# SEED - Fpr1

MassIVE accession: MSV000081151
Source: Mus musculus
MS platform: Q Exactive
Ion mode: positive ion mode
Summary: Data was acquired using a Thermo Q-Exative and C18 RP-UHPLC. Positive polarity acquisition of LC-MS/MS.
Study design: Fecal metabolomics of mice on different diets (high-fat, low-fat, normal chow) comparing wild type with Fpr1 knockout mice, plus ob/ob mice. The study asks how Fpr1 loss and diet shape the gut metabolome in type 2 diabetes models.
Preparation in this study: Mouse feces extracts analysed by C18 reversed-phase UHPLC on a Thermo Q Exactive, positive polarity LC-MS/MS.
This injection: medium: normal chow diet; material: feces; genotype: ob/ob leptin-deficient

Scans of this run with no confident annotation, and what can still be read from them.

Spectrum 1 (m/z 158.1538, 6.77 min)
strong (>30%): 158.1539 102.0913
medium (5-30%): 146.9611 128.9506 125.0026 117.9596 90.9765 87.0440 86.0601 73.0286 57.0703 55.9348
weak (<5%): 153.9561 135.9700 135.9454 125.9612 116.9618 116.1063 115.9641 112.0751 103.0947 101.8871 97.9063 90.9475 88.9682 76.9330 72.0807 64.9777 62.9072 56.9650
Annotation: Tentative composition C9H20NO+.

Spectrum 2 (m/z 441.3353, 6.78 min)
strong (>30%): 441.3335 [C29H45O3+ precursor] 423.3238 [C29H43O2+ (H2O lost)] 365.2834 [C26H37O+ (C3H8O2 lost)] 187.1476 [C14H19+] 175.1482 [C13H19+] 173.1323 [C13H17+] 161.1324 [C12H17+] 159.1169 [C12H15+] 147.1166 [C11H15+] 145.1010 [C11H13+] 135.1169 [C10H15+] 133.1011 [C10H13+] 121.1009 [C9H13+] 119.0853 [C9H11+] 109.1011 [C8H13+] 97.0650 [C6H9O+] 95.0856 [C7H11+] 90.9767
medium (5-30%): 405.3138 [C29H41O+ (2 H2O lost)] 220.9347 219.1741 [C15H23O+] 217.1583 [C15H21O+] 203.1794 [C15H23+] 201.1635 [C15H21+] 199.1479 [C15H19+] 189.1628 [C14H21+] 177.1637 [C13H21+] 171.1166 [C13H15+] 163.1481 [C12H19+] 158.9639 149.1327 [C11H17+] 123.1168 [C9H15+] 107.0852 [C8H11+] 93.0696 [C7H9+] 81.0700 [C6H9+] 69.0700 [C5H9+]
Annotation: The ion is C29H45O3+. Confidence 0.98.
Possible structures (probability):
  1-Norbetulonic acid, C=C(C)C1CCC2(C(=O)O)CCC3(C)C(CCC4C5(C)CC(=O)C(C)(C)C5CCC43C)C12 as [M+H]+: 6%
  CC(=O)C=CCC(C)(O)C1CCC2(C)C1C(O)CC1C3(C)CCC(=O)C(C)(C)C3CCC12C as [M+H-H2O]+: 4%
  other: 90%

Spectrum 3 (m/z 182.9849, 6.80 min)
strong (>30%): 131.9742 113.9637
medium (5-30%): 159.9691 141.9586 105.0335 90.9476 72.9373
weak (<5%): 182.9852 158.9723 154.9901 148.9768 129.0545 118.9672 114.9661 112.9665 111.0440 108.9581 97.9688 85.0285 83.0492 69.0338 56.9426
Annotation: Reads as inorganic or metal-containing ion. Confidence 0.80.

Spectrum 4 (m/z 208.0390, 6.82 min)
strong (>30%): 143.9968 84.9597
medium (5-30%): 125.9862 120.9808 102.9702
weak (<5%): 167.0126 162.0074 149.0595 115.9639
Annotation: Reads as calcium adduct ion (CaC7H10N3O2+). Confidence 0.80.

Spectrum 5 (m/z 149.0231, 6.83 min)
strong (>30%): 149.0233 [C8H5O3+ precursor] 105.0335 [C7H5O+ (CO2 lost)]
medium (5-30%): 126.9715 124.9677 123.9641 121.0284 [C7H5O2+ (CO lost)] 105.0691 95.0308 86.0065 80.9480 67.9350 64.9275
weak (<5%): 121.1027
Annotation: Tentative composition C8H5O3+. Confidence 0.64.

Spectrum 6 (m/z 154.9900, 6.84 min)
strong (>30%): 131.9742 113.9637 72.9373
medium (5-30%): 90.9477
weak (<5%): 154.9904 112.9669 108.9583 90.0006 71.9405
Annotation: Reads as inorganic or metal-containing ion. Confidence 0.80.

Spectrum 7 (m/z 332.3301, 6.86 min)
strong (>30%): 332.3307 [C23H42N+ precursor] 91.0543 [C7H7+]
medium (5-30%): 240.2688 [C16H34N+ (C7H8 lost)] 149.0596 58.0654 [C3H8N+]
weak (<5%): 249.7502 189.0214 156.8155 128.9531 121.1228 97.1006 [C7H13+] 96.0168 95.0858 [C7H11+] 89.8829 69.0700 [C5H9+]
Annotation: Likely Benzyl-dimethyl-tetradecylammonium, CCCCCCCCCCCCCC[N+](C)(C)Cc1ccccc1 or a close isomer (C23H42N, [M]+). Likely class: Benzene and substituted derivatives. Confidence 0.74.
Possible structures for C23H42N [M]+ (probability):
  Benzyl-dimethyl-tetradecylammonium, CCCCCCCCCCCCCC[N+](C)(C)Cc1ccccc1: 74%
  other: 26%

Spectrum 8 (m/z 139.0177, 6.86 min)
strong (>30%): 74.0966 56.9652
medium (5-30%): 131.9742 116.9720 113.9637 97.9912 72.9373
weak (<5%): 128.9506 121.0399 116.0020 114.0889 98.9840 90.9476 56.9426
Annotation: Reads as inorganic or metal-containing ion. Confidence 0.80.

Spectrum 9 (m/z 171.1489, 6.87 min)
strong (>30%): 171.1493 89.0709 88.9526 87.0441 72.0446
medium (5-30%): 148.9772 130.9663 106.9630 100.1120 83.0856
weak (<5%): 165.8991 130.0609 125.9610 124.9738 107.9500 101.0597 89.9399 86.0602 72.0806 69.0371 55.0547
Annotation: Likely formula C9H18N2O ([M+H]+, ion C9H19N2O+).

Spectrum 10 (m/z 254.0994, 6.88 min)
strong (>30%): 172.0967 [C8H14NO3+ (C2H3NaO2 lost)] 87.0441 [C4H7O2+ (C6H10NNaO3 lost)]
medium (5-30%): 254.0995 [C10H17NNaO5+ precursor] 213.0374 194.0791 [C8H13NNaO3+ (C2H4O2 lost)] 186.1126 [C9H16NO3+ (CHNaO2 lost)] 101.0600 [C5H9O2+ (C5H8NNaO3 lost)] 86.0603 [C4H8NO+ (C6H9NaO4 lost)]
weak (<5%): 249.1904 218.1895 173.1007 166.0746 158.0809 150.8613 135.1168 95.0852 91.0517 83.0854 82.9450 57.0704 55.0547
Annotation: Tentatively 2-[acetyl(2-acetyloxyethyl)amino]ethyl acetate, CC(=O)OCCN(CCOC(C)=O)C(C)=O (C10H17NO5, [M+Na]+). Likely class: Carboxylic acids and derivatives. Confidence 0.65.
Possible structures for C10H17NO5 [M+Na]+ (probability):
  2-[acetyl(2-acetyloxyethyl)amino]ethyl acetate, CC(=O)OCCN(CCOC(C)=O)C(C)=O: 65%
  other: 35%

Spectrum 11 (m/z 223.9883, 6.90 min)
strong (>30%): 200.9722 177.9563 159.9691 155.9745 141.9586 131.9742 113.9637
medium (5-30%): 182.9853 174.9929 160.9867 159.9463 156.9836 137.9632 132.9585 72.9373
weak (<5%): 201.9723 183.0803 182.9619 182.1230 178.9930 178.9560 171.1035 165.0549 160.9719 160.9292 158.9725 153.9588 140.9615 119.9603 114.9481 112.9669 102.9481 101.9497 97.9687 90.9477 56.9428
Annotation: Reads as inorganic or metal-containing ion. Confidence 0.80.

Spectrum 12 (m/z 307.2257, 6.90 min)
strong (>30%): 151.1118 [C10H15O+ (C9H16O2 lost)] 90.9766
medium (5-30%): 307.2267 [C19H31O3+ precursor] 275.2005 [C18H27O2+ (CH4O lost)] 257.1905 [C18H25O+ (CH6O2 lost)] 207.2221 206.0306 187.1124 180.0562 177.1280 [C12H17O+ (C7H14O2 lost)] 161.0959 [C11H13O+ (C8H18O2 lost)] 99.0805 [C6H11O+] 95.0852 [C7H11+] 95.0491 [C6H7O+] 81.0699 [C6H9+] 79.0541 [C6H7+] 71.0858 [C5H11+] 67.0546 [C5H7+] 57.0702 [C4H9+]
weak (<5%): 266.1884 121.1008 [C9H13+ (C10H18O3 lost)] 91.0547 [C7H7+] 88.0712 75.9075
Annotation: Tentative composition C19H31O3+. Confidence 0.77.

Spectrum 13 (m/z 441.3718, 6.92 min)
strong (>30%): 149.1322 [C11H17+] 135.1168 [C10H15+] 133.1012 [C10H13+] 121.1011 [C9H13+] 109.1013 [C8H13+] 107.0855 [C8H11+] 95.0855 [C7H11+] 90.9768 83.0858 [C6H11+] 81.0700 [C6H9+]
medium (5-30%): 423.3628 [C30H47O+ (H2O lost)] 247.2054 [C17H27O+ (C13H22O lost)] 229.1951 [C17H25+] 217.1955 [C16H25+] 203.1791 [C15H23+] 201.1633 [C15H21+] 193.1586 [C13H21O+] 189.1639 [C14H21+] 177.1641 [C13H21+] 175.1482 [C13H19+] 173.1321 [C13H17+] 173.0956 [C12H13O+] 163.1482 [C12H19+] 161.1322 [C12H17+] 159.1163 [C12H15+] 147.1172 [C11H15+] 145.1009 [C11H13+] 144.0809 131.1181 123.1169 [C9H15+] 119.0857 [C9H11+] 114.0915 111.0804 [C7H11O+] 105.0696 [C8H9+] 93.0697 [C7H9+] 69.0701 [C5H9+]
Annotation: Likely formula C30H48O2 ([M+H]+, ion C30H49O2+). Likely class: Prenol lipids. Confidence 0.82.
Possible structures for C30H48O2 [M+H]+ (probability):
  allobetulone, CC1(C)CCC23CCC4(C)C(CCC5C6(C)CCC(=O)C(C)(C)C6CCC54C)C2C1OC3: 8%
  Canophyllal, CC1C(=O)CCC2C1(C)CCC1C2(C)CCC2(C)C3CC(C)(C)CCC3(C=O)CCC12C: 6%
  other: 86%

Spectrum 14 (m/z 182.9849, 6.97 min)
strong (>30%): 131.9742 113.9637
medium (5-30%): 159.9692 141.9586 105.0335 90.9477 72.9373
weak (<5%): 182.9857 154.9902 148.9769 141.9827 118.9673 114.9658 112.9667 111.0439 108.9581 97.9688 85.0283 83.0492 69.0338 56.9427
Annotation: Reads as inorganic or metal-containing ion. Confidence 0.80.

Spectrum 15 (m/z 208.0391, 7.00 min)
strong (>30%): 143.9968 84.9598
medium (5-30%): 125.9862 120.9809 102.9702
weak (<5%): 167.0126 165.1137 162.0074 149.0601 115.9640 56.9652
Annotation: Reads as calcium adduct ion (CaC7H10N3O2+). Confidence 0.80.

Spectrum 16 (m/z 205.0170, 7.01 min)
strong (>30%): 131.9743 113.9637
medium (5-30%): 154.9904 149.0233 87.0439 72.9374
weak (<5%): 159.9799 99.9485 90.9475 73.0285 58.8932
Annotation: Reads as inorganic or metal-containing ion. Confidence 0.80.
